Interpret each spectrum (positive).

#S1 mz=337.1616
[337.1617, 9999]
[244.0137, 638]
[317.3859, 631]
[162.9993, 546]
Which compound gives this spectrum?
Best ion formula, uncertain: C16H26NaO6+. This ion alone may not settle the call. RT = 2.6 min

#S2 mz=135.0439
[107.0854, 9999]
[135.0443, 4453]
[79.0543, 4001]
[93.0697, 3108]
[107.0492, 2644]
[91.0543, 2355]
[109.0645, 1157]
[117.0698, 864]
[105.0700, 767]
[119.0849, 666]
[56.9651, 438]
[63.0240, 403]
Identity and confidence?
Composition C8H7O2+; not identified further. RT = 3.0 min

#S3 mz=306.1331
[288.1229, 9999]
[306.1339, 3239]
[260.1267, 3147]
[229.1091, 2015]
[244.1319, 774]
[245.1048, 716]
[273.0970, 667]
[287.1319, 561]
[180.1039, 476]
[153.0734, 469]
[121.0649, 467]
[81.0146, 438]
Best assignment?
Likely formula C16H19NO5 ([M+H]+, ion C16H20NO5+). Confidence 0.86. RT = 3.4 min.
Annotated peaks: m/z 306.1339 precursor; m/z 288.1229 C16H18NO4+ loss of H2O; m/z 229.1091 C14H15NO2+•; m/z 121.0649 C8H9O+

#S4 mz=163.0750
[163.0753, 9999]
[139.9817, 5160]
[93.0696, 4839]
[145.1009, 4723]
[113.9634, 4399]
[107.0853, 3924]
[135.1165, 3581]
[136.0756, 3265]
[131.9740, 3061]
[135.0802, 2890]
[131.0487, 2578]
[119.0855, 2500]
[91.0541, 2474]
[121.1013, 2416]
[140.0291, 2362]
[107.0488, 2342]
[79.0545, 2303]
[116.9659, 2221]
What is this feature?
Best ion formula, uncertain: C10H11O2+. RT = 3.5 min

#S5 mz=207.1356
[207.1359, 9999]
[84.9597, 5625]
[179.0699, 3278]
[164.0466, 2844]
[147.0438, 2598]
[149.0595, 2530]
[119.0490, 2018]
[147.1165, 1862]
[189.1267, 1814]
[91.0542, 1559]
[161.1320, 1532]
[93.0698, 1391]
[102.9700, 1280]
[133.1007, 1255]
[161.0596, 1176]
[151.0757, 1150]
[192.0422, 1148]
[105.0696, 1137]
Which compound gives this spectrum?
By mass alone: 161.1320 C12H17+, 133.1007 C10H13+. Formula: undetermined. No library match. RT = 4.2 min

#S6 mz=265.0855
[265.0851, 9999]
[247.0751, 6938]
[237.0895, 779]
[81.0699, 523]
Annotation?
Likely formula C17H12O3 ([M+H]+, ion C17H13O3+). Confidence 0.72. RT = 4.5 min.
Annotated peaks: m/z 265.0851 precursor; m/z 247.0751 C17H11O2+ loss of H2O

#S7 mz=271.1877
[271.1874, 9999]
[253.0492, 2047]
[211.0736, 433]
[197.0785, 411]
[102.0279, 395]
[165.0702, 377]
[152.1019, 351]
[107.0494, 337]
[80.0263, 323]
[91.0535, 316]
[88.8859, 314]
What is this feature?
Formula: undetermined. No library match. RT = 4.6 min

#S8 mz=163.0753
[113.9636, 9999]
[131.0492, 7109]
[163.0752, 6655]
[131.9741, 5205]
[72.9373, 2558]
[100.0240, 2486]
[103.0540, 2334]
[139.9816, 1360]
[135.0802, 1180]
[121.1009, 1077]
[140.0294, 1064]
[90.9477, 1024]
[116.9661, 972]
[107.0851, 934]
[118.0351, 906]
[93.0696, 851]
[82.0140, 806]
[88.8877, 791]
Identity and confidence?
Composition C10H11O2+; not identified further. Some main peaks are unassigned, so the spectrum may be mixed. RT = 5.3 min

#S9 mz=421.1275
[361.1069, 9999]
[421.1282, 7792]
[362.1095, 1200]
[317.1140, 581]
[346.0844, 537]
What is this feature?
Likely formula C24H20O7 ([M+H]+, ion C24H21O7+). Confidence 0.72. RT = 5.3 min.
Annotated peaks: m/z 421.1282 precursor; m/z 361.1069 C22H17O5+ loss of C2H4O2
Chance of each structure for C24H20O7 [M+H]+: COc1cc2c(c3oc(-c4ccccc4)cc(=O)c13)C(=CC(C)(C)OC(C)=O)C(=O)O2 (0.13); Glabratephrin, CC(=O)OC1C(C)(C)OC(=O)C12COc1ccc3c(=O)cc(-c4ccccc4)oc3c12 (0.06); none of these (0.81)

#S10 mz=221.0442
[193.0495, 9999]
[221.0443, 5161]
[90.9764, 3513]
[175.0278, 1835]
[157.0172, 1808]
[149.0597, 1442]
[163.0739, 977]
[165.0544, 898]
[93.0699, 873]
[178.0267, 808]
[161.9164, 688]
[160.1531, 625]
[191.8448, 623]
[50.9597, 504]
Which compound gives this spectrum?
Best ion formula, uncertain: C11H9O5+. Confidence 0.53. RT = 6.2 min.
Annotated peaks: m/z 221.0443 precursor; m/z 193.0495 C10H9O4+ loss of CO; m/z 165.0544 C9H9O3+ loss of C2O2; m/z 149.0597 C9H9O2+ loss of C2O3

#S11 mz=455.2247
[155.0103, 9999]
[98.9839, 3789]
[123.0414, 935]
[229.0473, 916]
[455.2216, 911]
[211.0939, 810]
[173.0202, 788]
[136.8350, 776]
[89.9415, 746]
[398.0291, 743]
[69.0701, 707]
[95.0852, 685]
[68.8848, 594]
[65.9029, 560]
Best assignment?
Tentative formulas, best first: C21H36NaO9+, score 0.55. If right, neutral C21H36O9, [M+Na]+. Assuming C21H36NaO9+: main product ions: 211.0939 C9H16NaO4+, 123.0414 C5H8NaO2+, 95.0852 C7H11+, 69.0701 C5H9+. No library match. RT = 6.3 min

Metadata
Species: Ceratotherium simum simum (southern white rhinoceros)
Instrument: Q Exactive
Health: healthy
Sex: male
Method: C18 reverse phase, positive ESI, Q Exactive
Material: feces
Extract: methanol-water (1:1)
Project: SD Zoo - Rhino fecal samples 2019
Repository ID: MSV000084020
